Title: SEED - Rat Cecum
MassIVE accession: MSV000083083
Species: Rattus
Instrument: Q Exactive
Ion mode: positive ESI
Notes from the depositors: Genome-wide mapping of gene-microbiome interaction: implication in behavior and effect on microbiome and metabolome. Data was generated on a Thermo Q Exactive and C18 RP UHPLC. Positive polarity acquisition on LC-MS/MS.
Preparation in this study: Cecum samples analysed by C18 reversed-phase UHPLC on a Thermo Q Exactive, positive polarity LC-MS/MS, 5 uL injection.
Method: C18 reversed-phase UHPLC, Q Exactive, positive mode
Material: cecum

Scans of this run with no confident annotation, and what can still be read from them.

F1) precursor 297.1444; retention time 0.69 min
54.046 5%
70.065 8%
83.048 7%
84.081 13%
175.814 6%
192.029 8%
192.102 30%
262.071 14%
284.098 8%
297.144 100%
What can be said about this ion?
Composition C14H21N2O5+; not identified further. A better scan would help confirm this.
Candidates for C14H20N2O5 [M+H]+, with the chance of each: CC(=O)NC(CCCCn1cc(O)c(=O)cc1C)C(=O)O (in silico), p=10%; CC(=O)NC(CCCCn1ccc(=O)c(O)c1C)C(=O)O (in silico), p=4%; CC(=O)NC(CCCCNCC(=O)c1ccco1)C(=O)O (in silico), p=4%; not listed, p=82%
Fragment ions: 70.065: C4H8N+; 83.048: C5H7O+; 84.081: C5H10N+; 192.102: C11H14NO2+; 297.144: precursor

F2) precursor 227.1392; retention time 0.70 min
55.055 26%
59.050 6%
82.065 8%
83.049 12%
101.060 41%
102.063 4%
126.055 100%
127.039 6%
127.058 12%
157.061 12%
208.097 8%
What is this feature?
Tentative composition C11H19N2O3+.
Candidates for C11H18N2O3 [M+H]+, with the chance of each: pentobarbital, CCCC(C)C1(CC)C(=O)NC(=O)NC1=O, p=40%; not listed, p=60%
Fragment ions: 55.055: C4H7+; 59.050: C3H7O+; 82.065: C5H8N+; 83.049: C5H7O+; 101.060: C5H9O2+; 126.055: C6H8NO2+; 127.039: C6H7O3+; 157.061: C6H9N2O3+ (C5H10 lost)

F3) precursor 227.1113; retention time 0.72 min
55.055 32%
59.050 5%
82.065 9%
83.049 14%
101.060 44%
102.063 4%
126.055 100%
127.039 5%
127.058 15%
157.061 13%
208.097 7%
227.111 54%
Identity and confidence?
Ion C11H16NO4+, likely [M+H]+ of C11H15NO4; structure open. The selected precursor is its M+1 isotope peak.

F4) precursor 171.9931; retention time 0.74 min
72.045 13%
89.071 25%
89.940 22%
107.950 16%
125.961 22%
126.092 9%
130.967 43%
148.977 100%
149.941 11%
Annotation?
Likely inorganic or metal-containing ion.

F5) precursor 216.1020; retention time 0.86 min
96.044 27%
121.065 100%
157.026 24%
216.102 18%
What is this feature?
Ion C13H14NO2+, likely [M+H]+ of C13H13NO2; structure open.
Fragment ions: 96.044: C5H6NO+; 121.065: C8H9O+ (C5H5NO lost); 216.102: precursor

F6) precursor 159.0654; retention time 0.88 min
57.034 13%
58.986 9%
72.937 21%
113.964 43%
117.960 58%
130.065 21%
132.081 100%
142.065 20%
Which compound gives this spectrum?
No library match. No formula scored well. By mass alone: 57.034 C3H5O+.

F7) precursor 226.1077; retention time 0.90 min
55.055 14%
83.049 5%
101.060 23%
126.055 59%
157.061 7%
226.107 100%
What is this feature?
Tentative composition C11H16NO4+.
Candidates for C11H15NO4 [M+H]+, with the chance of each: 5-(3-hydroxy-2-methyl-4-oxo-1-pyridinyl)pentanoic acid, Cc1c(O)c(=O)ccn1CCCCC(=O)O, p=35%; not listed, p=65%
Fragment ions: 55.055: C4H7+; 83.049: C5H7O+; 101.060: C5H9O2+; 126.055: C6H8NO2+; 226.107: precursor

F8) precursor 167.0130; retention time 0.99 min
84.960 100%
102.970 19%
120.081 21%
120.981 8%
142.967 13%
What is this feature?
Probably not a sample metabolite as such: calcium adduct ion, CaC5H7N2O2+.

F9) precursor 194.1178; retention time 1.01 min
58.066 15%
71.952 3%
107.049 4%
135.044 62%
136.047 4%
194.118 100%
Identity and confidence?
Tentatively (4-carboxyphenyl)methyl-trimethylazanium, C[N+](C)(C)Cc1ccc(C(=O)O)cc1 (C11H16NO2, [M]+).
Candidates for C11H16NO2 [M]+, with the chance of each: (4-carboxyphenyl)methyl-trimethylazanium, C[N+](C)(C)Cc1ccc(C(=O)O)cc1, p=58%; (3-carboxyphenyl)methyl-trimethylazanium, C[N+](C)(C)Cc1cccc(C(=O)O)c1, p=6%; not listed, p=36%
Fragment ions: 58.066: C3H8N+; 107.049: C7H7O+ (C4H9NO lost); 135.044: C8H7O2+ (C3H9N lost); 194.118: precursor

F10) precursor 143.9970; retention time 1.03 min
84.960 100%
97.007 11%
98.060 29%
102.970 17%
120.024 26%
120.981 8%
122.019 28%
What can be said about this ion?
Likely inorganic or metal-containing ion. A better scan would help confirm this.

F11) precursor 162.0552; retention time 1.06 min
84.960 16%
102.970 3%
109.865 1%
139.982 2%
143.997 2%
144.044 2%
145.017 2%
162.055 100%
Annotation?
Likely metal adduct ion.

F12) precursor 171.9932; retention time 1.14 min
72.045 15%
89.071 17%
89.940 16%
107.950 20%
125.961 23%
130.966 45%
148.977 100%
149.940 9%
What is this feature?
Likely inorganic or metal-containing ion.

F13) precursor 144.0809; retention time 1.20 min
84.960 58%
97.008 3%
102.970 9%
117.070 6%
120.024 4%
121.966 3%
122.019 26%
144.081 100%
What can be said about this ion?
Likely inorganic or metal-containing ion. A better scan would help confirm this.

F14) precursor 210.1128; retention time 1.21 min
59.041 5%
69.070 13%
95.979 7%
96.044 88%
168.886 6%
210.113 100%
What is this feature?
Tentative composition C11H16NO3+.
Fragment ions: 69.070: C5H9+; 96.044: C5H6NO+; 210.113: precursor

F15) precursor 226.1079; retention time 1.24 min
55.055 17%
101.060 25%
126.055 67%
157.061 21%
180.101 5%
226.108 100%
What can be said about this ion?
Tentative composition C11H16NO4+.
Candidates for C11H15NO4 [M+H]+, with the chance of each: 5-(3-hydroxy-2-methyl-4-oxo-1-pyridinyl)pentanoic acid, Cc1c(O)c(=O)ccn1CCCCC(=O)O, p=35%; not listed, p=65%
Fragment ions: 55.055: C4H7+; 101.060: C5H9O2+; 126.055: C6H8NO2+; 180.101: C10H14NO2+ (CH2O2 lost); 226.108: precursor

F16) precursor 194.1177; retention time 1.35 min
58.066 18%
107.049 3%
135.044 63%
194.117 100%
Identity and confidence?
Tentatively (4-carboxyphenyl)methyl-trimethylazanium, C[N+](C)(C)Cc1ccc(C(=O)O)cc1 (C11H16NO2, [M]+).
Candidates for C11H16NO2 [M]+, with the chance of each: (4-carboxyphenyl)methyl-trimethylazanium, C[N+](C)(C)Cc1ccc(C(=O)O)cc1, p=58%; (3-carboxyphenyl)methyl-trimethylazanium, C[N+](C)(C)Cc1cccc(C(=O)O)c1, p=6%; not listed, p=36%
Fragment ions: 58.066: C3H8N+; 107.049: C7H7O+ (C4H9NO lost); 135.044: C8H7O2+ (C3H9N lost); 194.117: precursor

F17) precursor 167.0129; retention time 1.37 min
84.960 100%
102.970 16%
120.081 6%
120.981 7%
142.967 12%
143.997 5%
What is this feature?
Likely inorganic or metal-containing ion.

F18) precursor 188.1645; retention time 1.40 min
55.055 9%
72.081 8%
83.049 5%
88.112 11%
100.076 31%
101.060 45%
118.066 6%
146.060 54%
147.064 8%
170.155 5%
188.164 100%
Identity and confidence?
Ion C10H22NO2+, likely [M+H]+ of C10H21NO2; structure open.
Fragment ions: 55.055: C4H7+; 72.081: C4H10N+; 83.049: C5H7O+; 88.112: C5H14N+; 100.076: C5H10NO+ (C5H12O lost); 101.060: C5H9O2+ (C5H13N lost); 170.155: C10H20NO+ (H2O lost); 188.164: precursor

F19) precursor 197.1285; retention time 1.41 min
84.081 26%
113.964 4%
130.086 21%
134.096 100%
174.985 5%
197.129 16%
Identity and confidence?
[M+H]+ of C10H16N2O2, probably alpha-Amino-1H-pyrrole-1-hexanoic acid, NC(CCCCn1cccc1)C(=O)O. Class: Carboxylic acids and derivatives.
Candidates for C10H16N2O2 [M+H]+, with the chance of each: alpha-Amino-1H-pyrrole-1-hexanoic acid, NC(CCCCn1cccc1)C(=O)O, p=71%; not listed, p=29%
Fragment ions: 84.081: C5H10N+; 130.086: C6H12NO2+ (C4H5N lost); 134.096: C9H12N+ (CH5NO2 lost); 197.129: precursor

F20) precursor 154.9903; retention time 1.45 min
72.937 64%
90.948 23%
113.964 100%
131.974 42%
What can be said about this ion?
Likely inorganic or metal-containing ion.

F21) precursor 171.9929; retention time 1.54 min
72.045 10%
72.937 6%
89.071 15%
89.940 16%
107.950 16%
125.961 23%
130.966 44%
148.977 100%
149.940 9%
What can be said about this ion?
Likely inorganic or metal-containing ion.

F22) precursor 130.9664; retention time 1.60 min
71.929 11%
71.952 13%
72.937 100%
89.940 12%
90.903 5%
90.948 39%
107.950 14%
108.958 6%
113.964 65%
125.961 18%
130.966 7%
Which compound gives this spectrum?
Likely inorganic or metal-containing ion.

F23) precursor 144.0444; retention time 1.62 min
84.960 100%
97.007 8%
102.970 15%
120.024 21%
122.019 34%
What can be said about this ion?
Composition C9H6NO+; not identified further. This ion alone may not settle the call. Some main peaks are unassigned, so the spectrum may be mixed.

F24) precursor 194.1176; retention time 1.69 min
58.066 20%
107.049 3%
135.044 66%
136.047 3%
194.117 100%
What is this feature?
Tentatively (4-carboxyphenyl)methyl-trimethylazanium, C[N+](C)(C)Cc1ccc(C(=O)O)cc1 (C11H16NO2, [M]+).
Candidates for C11H16NO2 [M]+, with the chance of each: (4-carboxyphenyl)methyl-trimethylazanium, C[N+](C)(C)Cc1ccc(C(=O)O)cc1, p=58%; (3-carboxyphenyl)methyl-trimethylazanium, C[N+](C)(C)Cc1cccc(C(=O)O)c1, p=6%; not listed, p=36%
Fragment ions: 58.066: C3H8N+; 107.049: C7H7O+ (C4H9NO lost); 135.044: C8H7O2+ (C3H9N lost); 194.117: precursor

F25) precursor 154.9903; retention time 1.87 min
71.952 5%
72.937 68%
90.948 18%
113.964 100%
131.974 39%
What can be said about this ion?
Likely inorganic or metal-containing ion.
